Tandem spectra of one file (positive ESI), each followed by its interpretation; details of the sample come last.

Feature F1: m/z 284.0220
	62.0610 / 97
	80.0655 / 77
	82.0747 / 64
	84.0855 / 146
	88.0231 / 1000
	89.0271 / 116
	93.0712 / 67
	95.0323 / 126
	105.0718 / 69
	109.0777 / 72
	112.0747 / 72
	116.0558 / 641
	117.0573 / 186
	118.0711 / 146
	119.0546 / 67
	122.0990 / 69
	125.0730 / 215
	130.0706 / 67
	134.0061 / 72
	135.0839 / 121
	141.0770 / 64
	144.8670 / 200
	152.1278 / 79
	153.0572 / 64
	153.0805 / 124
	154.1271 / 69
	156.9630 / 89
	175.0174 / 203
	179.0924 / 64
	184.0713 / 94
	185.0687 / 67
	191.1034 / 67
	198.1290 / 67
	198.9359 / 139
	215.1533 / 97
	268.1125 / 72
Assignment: Low-mass fragments fit 93.0712 C7H9+, 62.0610 C2H8NO+. No confident formula. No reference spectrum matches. RT 127 s.

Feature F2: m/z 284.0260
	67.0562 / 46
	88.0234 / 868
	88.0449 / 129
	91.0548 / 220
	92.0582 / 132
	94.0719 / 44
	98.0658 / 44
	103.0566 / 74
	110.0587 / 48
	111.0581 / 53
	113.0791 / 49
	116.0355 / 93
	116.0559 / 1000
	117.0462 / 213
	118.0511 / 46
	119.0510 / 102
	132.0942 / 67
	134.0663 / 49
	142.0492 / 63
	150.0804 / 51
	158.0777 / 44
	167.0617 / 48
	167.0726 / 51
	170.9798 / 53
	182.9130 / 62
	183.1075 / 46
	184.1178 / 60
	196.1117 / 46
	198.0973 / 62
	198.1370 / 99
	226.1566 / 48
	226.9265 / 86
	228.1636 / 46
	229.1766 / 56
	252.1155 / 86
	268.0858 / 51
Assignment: No confident formula. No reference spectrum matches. RT 128 s.

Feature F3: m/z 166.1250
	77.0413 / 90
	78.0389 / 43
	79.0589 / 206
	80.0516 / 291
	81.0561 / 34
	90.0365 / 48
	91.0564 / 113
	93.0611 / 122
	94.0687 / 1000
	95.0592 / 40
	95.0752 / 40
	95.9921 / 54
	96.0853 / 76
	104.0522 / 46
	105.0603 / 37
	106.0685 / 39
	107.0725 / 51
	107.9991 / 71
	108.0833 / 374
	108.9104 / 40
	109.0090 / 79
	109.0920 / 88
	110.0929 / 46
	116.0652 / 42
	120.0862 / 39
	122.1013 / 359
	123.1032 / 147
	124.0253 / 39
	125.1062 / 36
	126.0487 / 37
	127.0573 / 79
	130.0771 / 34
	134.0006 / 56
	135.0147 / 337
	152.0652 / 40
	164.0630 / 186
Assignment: Best ion formula, uncertain: C10H16NO+. Much of the strong signal is not assigned to this ion. RT 130 s.

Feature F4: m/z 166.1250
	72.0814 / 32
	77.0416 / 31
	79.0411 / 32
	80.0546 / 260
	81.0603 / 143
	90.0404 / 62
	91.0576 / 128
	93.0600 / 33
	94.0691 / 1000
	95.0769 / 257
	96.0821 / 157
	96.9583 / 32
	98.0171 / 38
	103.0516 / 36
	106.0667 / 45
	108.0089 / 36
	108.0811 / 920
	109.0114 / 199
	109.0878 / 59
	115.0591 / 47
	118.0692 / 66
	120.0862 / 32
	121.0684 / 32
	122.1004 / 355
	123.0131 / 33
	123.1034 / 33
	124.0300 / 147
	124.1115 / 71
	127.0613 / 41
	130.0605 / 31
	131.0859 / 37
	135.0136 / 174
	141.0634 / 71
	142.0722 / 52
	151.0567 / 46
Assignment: Best ion formula, uncertain: C10H16NO+. Much of the strong signal is not assigned to this ion. RT 131 s.

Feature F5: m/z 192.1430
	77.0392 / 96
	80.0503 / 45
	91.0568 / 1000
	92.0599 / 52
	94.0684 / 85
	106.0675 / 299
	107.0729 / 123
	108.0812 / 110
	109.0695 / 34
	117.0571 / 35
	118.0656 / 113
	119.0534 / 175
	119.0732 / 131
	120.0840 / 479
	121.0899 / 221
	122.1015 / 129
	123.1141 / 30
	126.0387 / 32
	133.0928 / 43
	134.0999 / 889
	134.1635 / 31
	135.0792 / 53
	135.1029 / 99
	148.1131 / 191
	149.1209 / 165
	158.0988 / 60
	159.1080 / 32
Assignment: No confident formula. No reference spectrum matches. RT 133 s.

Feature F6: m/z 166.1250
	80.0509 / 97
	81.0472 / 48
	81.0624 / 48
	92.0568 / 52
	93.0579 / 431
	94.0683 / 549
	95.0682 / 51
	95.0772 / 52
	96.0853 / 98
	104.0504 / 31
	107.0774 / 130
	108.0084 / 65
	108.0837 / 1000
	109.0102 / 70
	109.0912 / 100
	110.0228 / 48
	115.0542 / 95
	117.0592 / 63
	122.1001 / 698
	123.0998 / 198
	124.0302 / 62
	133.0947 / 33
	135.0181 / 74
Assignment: Best ion formula, uncertain: C10H16NO+. Much of the strong signal is not assigned to this ion. RT 133 s.

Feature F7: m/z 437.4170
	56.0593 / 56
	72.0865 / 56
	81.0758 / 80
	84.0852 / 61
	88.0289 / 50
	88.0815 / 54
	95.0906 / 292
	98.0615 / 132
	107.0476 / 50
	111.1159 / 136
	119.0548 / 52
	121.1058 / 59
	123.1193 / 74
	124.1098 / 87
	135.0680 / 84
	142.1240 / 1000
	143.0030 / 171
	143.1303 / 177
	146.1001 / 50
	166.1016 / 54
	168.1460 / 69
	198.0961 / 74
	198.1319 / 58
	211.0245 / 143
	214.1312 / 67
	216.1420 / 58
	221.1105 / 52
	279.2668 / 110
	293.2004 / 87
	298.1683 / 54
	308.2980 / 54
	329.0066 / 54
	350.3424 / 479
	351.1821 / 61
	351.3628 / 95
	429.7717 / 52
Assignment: Low-mass fragments fit 142.1240 C8H16NO+, 98.0615 C5H8NO+. No confident formula. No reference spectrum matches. RT 133 s.

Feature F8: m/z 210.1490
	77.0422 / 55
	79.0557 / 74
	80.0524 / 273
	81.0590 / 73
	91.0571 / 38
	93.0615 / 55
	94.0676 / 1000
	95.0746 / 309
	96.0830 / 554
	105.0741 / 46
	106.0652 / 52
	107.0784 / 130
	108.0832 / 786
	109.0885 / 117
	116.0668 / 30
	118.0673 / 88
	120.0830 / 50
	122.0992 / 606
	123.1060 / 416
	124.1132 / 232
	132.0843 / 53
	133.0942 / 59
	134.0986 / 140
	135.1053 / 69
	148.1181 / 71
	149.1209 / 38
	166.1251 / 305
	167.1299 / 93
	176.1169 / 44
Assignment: Low-mass fragments fit 124.1132 C8H14N+, 106.0652 C7H8N+. No confident formula. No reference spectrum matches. RT 134 s.

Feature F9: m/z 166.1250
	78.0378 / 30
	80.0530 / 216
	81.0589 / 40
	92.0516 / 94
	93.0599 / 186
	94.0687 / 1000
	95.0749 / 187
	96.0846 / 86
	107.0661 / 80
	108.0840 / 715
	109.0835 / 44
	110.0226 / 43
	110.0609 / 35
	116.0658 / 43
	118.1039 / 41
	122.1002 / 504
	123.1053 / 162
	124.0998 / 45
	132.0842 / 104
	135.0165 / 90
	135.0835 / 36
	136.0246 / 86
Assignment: Best ion formula, uncertain: C10H16NO+. Much of the strong signal is not assigned to this ion. RT 135 s.

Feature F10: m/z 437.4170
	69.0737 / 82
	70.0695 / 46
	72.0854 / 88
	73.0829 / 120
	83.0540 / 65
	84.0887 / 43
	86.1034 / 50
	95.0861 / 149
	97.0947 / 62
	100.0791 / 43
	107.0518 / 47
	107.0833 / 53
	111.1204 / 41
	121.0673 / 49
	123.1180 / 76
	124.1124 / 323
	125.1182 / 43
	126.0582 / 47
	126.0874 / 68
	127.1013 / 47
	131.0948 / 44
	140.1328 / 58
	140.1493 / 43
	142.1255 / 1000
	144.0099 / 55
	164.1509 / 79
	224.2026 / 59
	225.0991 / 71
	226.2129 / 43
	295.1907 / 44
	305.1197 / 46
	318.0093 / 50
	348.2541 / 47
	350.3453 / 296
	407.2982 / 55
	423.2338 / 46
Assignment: Low-mass fragments fit 124.1124 C8H14N+, 123.1180 C9H15+, 95.0861 C7H11+. No confident formula. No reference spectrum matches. RT 135 s.

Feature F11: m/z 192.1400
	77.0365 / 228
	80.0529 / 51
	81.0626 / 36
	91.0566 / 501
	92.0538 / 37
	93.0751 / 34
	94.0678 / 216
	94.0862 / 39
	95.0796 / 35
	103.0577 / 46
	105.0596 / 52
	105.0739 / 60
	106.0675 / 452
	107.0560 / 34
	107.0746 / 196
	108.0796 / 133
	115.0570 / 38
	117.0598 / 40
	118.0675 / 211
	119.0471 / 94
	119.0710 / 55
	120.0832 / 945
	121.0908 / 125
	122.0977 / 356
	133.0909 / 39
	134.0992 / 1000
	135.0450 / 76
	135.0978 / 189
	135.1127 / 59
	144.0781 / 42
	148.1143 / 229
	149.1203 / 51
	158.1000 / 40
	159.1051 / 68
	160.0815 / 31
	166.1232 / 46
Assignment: Ion C12H18NO+, likely [M+H]+ of C12H17NO; structure open. Much of the strong signal is not assigned to this ion. RT 135 s.

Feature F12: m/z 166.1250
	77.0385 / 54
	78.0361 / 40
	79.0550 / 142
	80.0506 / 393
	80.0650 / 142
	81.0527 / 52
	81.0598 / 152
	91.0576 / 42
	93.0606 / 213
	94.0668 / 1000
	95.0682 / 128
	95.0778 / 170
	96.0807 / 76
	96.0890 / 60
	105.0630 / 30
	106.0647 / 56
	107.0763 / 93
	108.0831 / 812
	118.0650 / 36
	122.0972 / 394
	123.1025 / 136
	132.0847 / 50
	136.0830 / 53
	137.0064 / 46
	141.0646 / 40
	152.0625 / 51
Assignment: Best ion formula, uncertain: C10H16NO+. Much of the strong signal is not assigned to this ion. RT 135 s.

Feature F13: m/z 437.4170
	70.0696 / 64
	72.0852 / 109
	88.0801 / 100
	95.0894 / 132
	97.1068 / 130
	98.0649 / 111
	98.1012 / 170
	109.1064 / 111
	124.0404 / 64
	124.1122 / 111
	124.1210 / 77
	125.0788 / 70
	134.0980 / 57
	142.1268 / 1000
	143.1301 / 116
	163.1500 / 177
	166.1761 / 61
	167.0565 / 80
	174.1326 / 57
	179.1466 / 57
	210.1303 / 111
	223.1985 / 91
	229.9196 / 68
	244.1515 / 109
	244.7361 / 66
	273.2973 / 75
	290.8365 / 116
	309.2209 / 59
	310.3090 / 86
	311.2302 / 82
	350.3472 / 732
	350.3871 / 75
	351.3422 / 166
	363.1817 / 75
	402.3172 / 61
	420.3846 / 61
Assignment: Low-mass fragments fit 163.1500 C12H19+, 134.0980 C9H12N+, 124.1122 C8H14N+, 124.0404 C6H6NO2+. No confident formula. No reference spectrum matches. RT 135 s.

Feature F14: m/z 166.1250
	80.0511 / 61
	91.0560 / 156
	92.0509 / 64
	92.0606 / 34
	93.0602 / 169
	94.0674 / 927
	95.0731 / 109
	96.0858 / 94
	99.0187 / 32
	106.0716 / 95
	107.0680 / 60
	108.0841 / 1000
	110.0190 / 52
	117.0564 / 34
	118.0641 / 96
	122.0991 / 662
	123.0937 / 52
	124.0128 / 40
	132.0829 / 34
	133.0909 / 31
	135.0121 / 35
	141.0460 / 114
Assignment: Best ion formula, uncertain: C10H16NO+. Much of the strong signal is not assigned to this ion. RT 136 s.

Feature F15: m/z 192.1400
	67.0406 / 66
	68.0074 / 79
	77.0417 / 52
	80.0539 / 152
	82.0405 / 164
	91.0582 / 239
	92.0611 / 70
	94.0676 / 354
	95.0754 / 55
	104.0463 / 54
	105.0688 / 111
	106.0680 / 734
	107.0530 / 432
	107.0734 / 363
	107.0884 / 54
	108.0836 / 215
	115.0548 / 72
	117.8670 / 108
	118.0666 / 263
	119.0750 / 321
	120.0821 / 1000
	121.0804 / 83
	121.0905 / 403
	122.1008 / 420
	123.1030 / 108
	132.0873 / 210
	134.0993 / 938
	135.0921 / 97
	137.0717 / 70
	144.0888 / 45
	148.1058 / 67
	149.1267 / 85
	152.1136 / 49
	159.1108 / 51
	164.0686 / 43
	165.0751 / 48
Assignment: Ion C12H18NO+, likely [M+H]+ of C12H17NO; structure open. Much of the strong signal is not assigned to this ion. RT 136 s.

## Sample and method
Organism or sample type: Bacillus velezensis and Burkholderia glumae
MS platform: Xevo G2 Q-Tof
Preparation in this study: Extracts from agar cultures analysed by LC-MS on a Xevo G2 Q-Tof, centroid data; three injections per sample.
This injection: setting: co-culture zone, pathogen side; treatment: co-culture with B. glumae
Study: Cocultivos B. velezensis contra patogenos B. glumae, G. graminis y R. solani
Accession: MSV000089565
